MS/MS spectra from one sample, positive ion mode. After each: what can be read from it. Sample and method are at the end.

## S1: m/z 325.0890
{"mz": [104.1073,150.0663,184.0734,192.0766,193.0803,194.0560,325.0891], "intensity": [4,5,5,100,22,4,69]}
Ion formula probably C13H18NaO8+. Estimated probability 0.85. Eluted at 38 s.

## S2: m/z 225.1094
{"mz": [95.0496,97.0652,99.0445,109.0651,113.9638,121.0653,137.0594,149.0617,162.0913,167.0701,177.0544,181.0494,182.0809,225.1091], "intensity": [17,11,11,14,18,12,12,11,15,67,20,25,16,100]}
Ion formula probably C10H18NaO4+. Eluted at 39 s.

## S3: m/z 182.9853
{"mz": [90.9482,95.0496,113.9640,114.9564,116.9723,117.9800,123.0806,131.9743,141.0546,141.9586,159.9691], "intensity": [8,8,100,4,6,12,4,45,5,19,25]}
Probably not a sample metabolite as such: iron adduct ion, FeC5H7N2O2+. A better scan would help confirm this. Estimated probability 0.92. Eluted at 39 s.

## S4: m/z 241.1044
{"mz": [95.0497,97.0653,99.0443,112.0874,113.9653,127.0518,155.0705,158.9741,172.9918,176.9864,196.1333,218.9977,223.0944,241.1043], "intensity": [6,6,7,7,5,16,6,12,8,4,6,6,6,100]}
Ion formula probably C10H18NaO5+. This ion alone may not settle the call. Eluted at 40 s.

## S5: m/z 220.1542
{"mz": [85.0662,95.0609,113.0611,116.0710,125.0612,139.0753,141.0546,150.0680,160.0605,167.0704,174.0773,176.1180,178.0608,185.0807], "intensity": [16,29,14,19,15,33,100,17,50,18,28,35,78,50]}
Composition C10H22NO4+; not identified further. This ion alone may not settle the call. Some main peaks are unassigned, so the spectrum may be mixed. Eluted at 40 s.

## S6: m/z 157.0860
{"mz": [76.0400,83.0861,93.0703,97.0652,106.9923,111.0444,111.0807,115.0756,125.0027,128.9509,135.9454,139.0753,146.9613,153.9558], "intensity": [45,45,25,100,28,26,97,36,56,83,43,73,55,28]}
C8H13O3+; most likely C8H12O3 as [M+H]+. No structure assigned. Estimated probability 0.90. Eluted at 41 s.
Assigned peaks: 83.0861 = C6H11+ (C2H2O3 lost); 93.0703 = C7H9+ (CH2O2 + H2O lost); 97.0652 = C6H9O+ (C2H4O2 lost); 111.0444 = C6H7O2+ (C2H6O lost); 111.0807 = C7H11O+ (CH2O2 lost); 115.0756 = C6H11O2+ (C2H2O lost); 139.0753 = C8H11O2+ (H2O lost)

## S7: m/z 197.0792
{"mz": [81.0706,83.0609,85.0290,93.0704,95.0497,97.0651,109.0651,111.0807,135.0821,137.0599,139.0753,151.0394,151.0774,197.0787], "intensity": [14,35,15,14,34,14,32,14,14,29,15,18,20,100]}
Ion formula probably C8H14NaO4+. This ion alone may not settle the call. Eluted at 41 s.

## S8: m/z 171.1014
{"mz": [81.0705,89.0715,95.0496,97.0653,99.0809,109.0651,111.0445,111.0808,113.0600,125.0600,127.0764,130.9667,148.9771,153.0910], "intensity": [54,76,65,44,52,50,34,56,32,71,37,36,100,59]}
C9H15O3+; most likely C9H14O3 as [M+H]+. No structure assigned. Estimated probability 0.97. Eluted at 42 s.
Assigned peaks: 81.0705 = C6H9+ (C3H6O3 lost); 95.0496 = C6H7O+ (C3H8O2 lost); 97.0653 = C6H9O+ (C3H6O2 lost); 99.0809 = C6H11O+ (C3H4O2 lost); 109.0651 = C7H9O+ (C2H6O2 lost); 111.0445 = C6H7O2+ (C3H8O lost); 111.0808 = C7H11O+ (C2H4O2 lost); 113.0600 = C6H9O2+ (C3H6O lost); 125.0600 = C7H9O2+ (C2H6O lost); 127.0764 = C7H11O2+ (C2H4O lost); 153.0910 = C9H13O2+ (H2O lost)

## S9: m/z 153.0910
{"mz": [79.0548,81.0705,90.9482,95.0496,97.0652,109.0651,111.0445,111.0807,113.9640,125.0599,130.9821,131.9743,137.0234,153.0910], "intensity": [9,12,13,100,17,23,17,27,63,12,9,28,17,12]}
C9H13O2+; most likely C9H12O2 as [M+H]+. No structure assigned. Estimated probability 0.70. Eluted at 43 s.
Assigned peaks: 79.0548 = C6H7+ (C3H6O2 lost); 81.0705 = C6H9+ (C3H4O2 lost); 95.0496 = C6H7O+ (C3H6O lost); 97.0652 = C6H9O+ (C3H4O lost); 109.0651 = C7H9O+ (C2H4O lost); 111.0445 = C6H7O2+ (C3H6 lost); 111.0807 = C7H11O+ (C2H2O lost); 125.0599 = C7H9O2+ (C2H4 lost); 153.0910 = C9H13O2+ (precursor)

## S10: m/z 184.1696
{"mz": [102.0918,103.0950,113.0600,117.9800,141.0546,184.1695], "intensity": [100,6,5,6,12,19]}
C11H22NO+; most likely C11H21NO as [M+H]+. No structure assigned. Estimated probability 0.75. Eluted at 43 s.
Assigned peaks: 102.0918 = C5H12NO+ (C6H10 lost); 184.1695 = C11H22NO+ (precursor)

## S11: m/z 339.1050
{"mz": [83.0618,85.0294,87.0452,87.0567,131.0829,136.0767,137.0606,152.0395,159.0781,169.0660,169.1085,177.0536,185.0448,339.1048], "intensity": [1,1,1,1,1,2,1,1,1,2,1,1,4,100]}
Ion formula probably C14H20NaO8+. Eluted at 43 s.

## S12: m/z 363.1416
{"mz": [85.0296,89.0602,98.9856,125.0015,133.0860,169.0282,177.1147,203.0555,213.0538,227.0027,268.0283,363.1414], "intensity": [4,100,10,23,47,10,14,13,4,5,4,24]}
[M+H]+ of C12H27O10P; a weak lead is hexaethylene glycol monophosphate, O=P(O)(O)OCCOCCOCCOCCOCCOCCO or something close to it. A better scan would help confirm this. Estimated probability 0.50. Eluted at 44 s.
Assigned peaks: 89.0602 = C4H9O2+; 133.0860 = C6H13O3+; 363.1414 = C12H28O10P+ (precursor)
Structure candidates for C12H27O10P [M+H]+, most likely first: 33% hexaethylene glycol monophosphate, O=P(O)(O)OCCOCCOCCOCCOCCOCCO; 3% bis[2-[2-(2-hydroxyethoxy)ethoxy]ethyl] hydrogen phosphate, O=P(O)(OCCOCCOCCO)OCCOCCOCCO; 64% none of these

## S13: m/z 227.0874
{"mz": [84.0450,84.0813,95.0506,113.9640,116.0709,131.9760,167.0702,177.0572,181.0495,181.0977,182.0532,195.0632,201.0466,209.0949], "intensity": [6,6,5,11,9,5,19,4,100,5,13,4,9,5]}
Low-mass fragments fit 84.0813 C5H10N+, 84.0450 C4H6NO+. No formula scored well. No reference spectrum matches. Eluted at 45 s.

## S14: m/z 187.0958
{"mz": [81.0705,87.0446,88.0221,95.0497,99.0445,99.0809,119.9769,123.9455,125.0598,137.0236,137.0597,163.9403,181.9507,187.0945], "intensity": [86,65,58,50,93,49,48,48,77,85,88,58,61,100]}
Low-mass fragments fit 125.0598 C7H9O2+, 99.0809 C6H11O+, 99.0445 C5H7O2+, 95.0497 C6H7O+, 87.0446 C4H7O2+, 81.0705 C6H9+. No formula scored well. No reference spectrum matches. Eluted at 45 s.

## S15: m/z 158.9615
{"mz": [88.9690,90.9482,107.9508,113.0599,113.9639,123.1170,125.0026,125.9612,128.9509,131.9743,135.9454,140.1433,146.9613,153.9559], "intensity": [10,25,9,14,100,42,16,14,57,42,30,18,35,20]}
Likely inorganic or metal-containing ion. Estimated probability 0.80. Eluted at 47 s.

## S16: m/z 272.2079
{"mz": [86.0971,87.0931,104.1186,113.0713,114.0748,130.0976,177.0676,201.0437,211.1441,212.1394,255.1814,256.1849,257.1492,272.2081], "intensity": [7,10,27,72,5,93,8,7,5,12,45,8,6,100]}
Neutral losses: NH3 to 255.1814. Candidate ion formulas, none certain: C12H26N5O2+ 0.92. Top candidate: [M+H]+ of C12H25N5O2. Assuming C12H26N5O2+: assigned ions: 255.1814 C12H23N4O2+, 212.1394 C10H18N3O2+, 211.1441 C11H19N2O2+, 130.0976 C5H12N3O+, 113.0713 C5H9N2O+, 104.1186 C4H14N3+, 86.0971 C5H12N+. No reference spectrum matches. Eluted at 48 s.

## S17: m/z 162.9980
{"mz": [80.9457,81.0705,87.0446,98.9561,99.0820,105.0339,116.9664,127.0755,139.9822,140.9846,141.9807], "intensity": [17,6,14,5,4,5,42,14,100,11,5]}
Likely inorganic or metal-containing ion. Estimated probability 0.80. Eluted at 49 s.

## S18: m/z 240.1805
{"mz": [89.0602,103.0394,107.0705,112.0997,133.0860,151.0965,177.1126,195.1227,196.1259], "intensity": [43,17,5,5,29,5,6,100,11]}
[M+NH4]+ of C10H22O5, probably 3,6,9,12-Tetraoxatetradecan-1-ol, CCOCCOCCOCCOCCO. Estimated probability 0.72. Eluted at 49 s.
Assigned peaks: 89.0602 = C4H9O2+ (C6H17NO3 lost); 103.0394 = C4H7O3+ (C6H19NO2 lost); 107.0705 = C4H11O3+ (C6H15NO2 lost); 151.0965 = C6H15O4+ (C4H11NO lost); 177.1126 = C8H17O4+ (C2H9NO lost); 195.1227 = C8H19O5+ (C2H7N lost)
Structure candidates for C10H22O5 [M+NH4]+, most likely first: 72% 3,6,9,12-Tetraoxatetradecan-1-ol, CCOCCOCCOCCOCCO; 28% none of these

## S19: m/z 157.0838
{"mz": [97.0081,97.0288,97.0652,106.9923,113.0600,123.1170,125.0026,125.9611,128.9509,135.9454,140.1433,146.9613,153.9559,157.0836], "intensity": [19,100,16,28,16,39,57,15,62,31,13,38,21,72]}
Ion formula probably C6H14NaO3+. The call may need more than this one scan. Some main peaks are unassigned, so the spectrum may be mixed. Eluted at 49 s.

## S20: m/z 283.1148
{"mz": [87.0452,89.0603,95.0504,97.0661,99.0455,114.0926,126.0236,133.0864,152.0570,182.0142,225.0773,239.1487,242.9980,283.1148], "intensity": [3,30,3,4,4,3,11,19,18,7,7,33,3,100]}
Low-mass fragments fit 133.0864 C6H13O3+, 89.0603 C4H9O2+. No formula scored well. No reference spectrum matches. Eluted at 52 s.

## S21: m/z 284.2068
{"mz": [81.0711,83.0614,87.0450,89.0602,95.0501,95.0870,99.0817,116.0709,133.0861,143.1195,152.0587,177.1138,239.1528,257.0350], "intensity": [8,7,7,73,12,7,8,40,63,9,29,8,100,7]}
Ion formula probably C12H30NO6+. A better scan would help confirm this. Estimated probability 0.73. Eluted at 52 s.
Assigned peaks: 87.0450 = C4H7O2+ (C8H23NO4 lost); 89.0602 = C4H9O2+ (C8H21NO4 lost); 95.0501 = C6H7O+ (C6H23NO5 lost); 133.0861 = C6H13O3+ (C6H17NO3 lost)

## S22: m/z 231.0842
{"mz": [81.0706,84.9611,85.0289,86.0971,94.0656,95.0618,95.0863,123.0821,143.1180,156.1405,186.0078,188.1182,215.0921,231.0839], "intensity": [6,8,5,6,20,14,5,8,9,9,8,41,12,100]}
Low-mass fragments fit 94.0656 C6H8N+, 81.0706 C6H9+. No formula scored well. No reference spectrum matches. Eluted at 53 s.

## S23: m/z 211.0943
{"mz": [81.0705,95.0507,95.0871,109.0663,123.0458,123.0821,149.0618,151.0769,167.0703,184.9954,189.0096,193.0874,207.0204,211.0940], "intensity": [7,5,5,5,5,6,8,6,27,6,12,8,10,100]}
Ion formula probably C9H16NaO4+. A better scan would help confirm this. Eluted at 53 s.

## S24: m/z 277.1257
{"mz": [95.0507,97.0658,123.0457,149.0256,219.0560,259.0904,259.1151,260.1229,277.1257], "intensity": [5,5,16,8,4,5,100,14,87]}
C10H22NaO7+; most likely C10H22O7 as [M+Na]+. No structure assigned. A better scan would help confirm this. Estimated probability 0.71. Eluted at 53 s.
Assigned peaks: 97.0658 = C6H9O+ (C4H13NaO6 lost); 259.1151 = C10H20NaO6+ (H2O lost); 277.1257 = C10H22NaO7+ (precursor)

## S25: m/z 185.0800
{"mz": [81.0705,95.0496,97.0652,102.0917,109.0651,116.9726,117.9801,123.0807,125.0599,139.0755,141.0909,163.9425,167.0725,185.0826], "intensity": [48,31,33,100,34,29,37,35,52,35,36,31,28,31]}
C9H13O4+; most likely C9H12O4 as [M+H]+. No structure assigned. Eluted at 53 s.

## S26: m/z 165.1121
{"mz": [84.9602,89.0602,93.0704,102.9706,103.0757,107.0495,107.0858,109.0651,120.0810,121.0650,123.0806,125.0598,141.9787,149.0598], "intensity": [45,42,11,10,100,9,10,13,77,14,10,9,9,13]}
Low-mass fragments fit 120.0810 C8H10N+, 103.0757 C5H11O2+, 89.0602 C4H9O2+. No formula scored well. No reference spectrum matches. Eluted at 57 s.

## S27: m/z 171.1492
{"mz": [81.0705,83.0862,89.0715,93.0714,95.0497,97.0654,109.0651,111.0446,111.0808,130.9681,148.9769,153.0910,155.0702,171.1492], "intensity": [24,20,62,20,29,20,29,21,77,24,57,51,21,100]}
Ion formula probably C9H19N2O+. The call may need more than this one scan. Some main peaks are unassigned, so the spectrum may be mixed. Eluted at 58 s.

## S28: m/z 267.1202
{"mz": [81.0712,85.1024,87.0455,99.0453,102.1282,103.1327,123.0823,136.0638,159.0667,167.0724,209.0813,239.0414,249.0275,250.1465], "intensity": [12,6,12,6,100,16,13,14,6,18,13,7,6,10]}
Low-mass fragments fit 159.0667 C8H7N4+, 102.1282 C6H16N+. No formula scored well. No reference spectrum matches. Eluted at 58 s.

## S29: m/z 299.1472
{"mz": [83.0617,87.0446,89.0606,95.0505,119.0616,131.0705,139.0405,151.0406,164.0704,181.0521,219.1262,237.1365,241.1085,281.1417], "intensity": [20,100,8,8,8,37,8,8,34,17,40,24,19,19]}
Low-mass fragments fit 131.0705 C6H11O3+, 87.0446 C4H7O2+. No formula scored well. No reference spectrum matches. Eluted at 58 s.

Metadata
Instrument: Q Exactive
Study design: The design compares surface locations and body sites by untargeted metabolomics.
Run type: blank
Project: MS Human habitat Group 3
